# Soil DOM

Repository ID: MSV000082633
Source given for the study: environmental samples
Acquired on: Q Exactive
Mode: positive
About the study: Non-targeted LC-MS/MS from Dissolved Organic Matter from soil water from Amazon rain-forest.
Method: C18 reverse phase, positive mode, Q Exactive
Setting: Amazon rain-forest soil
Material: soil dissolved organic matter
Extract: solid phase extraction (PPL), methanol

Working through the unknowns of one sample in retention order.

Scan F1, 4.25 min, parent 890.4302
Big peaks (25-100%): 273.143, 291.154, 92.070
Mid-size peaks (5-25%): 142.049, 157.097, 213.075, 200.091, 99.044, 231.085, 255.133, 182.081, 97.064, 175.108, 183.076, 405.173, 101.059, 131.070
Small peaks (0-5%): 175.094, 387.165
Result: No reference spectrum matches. Formula: undetermined. By mass alone: 157.097 C7H13N2O2+, 142.049 C6H8NO3+, 131.070 C6H11O3+, 101.059 C5H9O2+, 99.044 C5H7O2+, 97.064 C6H9O+, 92.070 C3H10NO2+.

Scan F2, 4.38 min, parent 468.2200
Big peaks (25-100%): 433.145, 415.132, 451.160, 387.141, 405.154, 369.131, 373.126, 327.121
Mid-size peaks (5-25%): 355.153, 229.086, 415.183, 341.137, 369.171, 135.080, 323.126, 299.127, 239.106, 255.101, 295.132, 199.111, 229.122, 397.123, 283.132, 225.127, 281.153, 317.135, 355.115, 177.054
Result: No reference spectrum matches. Formula: undetermined. By mass alone: 135.080 C9H11O+.

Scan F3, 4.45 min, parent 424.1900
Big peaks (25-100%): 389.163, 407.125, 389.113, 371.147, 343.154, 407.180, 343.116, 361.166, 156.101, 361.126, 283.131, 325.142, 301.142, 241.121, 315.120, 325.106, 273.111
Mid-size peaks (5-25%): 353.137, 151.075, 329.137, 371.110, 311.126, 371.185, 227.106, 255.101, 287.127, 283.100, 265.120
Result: Reads as metal adduct ion.

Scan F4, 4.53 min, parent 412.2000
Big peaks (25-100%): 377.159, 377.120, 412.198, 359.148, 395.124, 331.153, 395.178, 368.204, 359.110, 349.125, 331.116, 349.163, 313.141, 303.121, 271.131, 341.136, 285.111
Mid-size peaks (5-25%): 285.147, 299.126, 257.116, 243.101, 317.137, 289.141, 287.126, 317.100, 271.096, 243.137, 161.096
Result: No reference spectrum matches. Formula: undetermined.

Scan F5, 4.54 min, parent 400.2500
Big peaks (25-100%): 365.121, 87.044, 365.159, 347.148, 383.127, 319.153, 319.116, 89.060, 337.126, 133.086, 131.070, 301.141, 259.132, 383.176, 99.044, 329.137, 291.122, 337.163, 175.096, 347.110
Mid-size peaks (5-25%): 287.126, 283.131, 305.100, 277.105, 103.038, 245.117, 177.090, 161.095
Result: C17H38NO9+; most likely C17H34O9 as [M+NH4]+. No structure assigned. Some main peaks are unassigned, so the spectrum may be mixed.

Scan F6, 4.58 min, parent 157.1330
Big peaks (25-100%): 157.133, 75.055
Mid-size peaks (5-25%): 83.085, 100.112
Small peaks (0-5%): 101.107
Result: [M+H]+ of C8H16N2O; best candidate, uncertain: 1-cyclohexyl-3-methylurea, CNC(=O)NC1CCCCC1.
Ranked candidates for C8H16N2O [M+H]+: 1-cyclohexyl-3-methylurea, CNC(=O)NC1CCCCC1: 61%; none of these: 39%
Assigned peaks: m/z 157.133 precursor; m/z 100.112 C6H14N+; m/z 83.085 C6H11+; m/z 75.055 C2H7N2O+

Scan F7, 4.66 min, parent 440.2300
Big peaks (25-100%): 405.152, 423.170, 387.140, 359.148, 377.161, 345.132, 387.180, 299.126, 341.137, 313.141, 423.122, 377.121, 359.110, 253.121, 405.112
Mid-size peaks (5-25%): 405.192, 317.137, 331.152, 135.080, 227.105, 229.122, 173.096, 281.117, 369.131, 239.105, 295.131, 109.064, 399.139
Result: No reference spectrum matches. Formula: undetermined. Losses from the precursor: H2O + NH3 to 405.192. By mass alone: 135.080 C9H11O+, 109.064 C7H9O+.

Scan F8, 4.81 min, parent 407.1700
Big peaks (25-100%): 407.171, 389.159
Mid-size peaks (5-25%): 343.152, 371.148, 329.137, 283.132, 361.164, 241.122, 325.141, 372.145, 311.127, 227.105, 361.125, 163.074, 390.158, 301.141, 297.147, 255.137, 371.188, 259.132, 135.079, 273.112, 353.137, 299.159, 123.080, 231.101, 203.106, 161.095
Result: Tentative composition C22H23N4O4+.
Ranked candidates for C22H22N4O4 [M+H]+: CCc1cc(-c2n[nH]c(CCC(=O)O)c2-c2nc3ccccc3n2C)c(O)cc1O: 18%; none of these: 82%
Assigned peaks: m/z 407.171 precursor; m/z 389.159 C22H21N4O3+; m/z 371.148 C22H19N4O2+; m/z 361.164 C21H21N4O2+; m/z 353.137 C19H19N3O4+•; m/z 343.152 C18H21N3O4+•; m/z 329.137 C20H17N4O+; m/z 325.141 C18H19N3O3+•; m/z 301.141 C16H19N3O3+•; m/z 297.147 C19H21O3+; m/z 283.132 C18H19O3+; m/z 259.132 C16H19O3+; m/z 255.137 C17H19O2+; m/z 231.101 C14H15O3+; m/z 227.105 C15H15O2+; m/z 203.106 C13H15O2+; m/z 163.074 C10H11O2+; m/z 161.095 C11H13O+; m/z 135.079 C9H11O+; m/z 123.080 C8H11O+
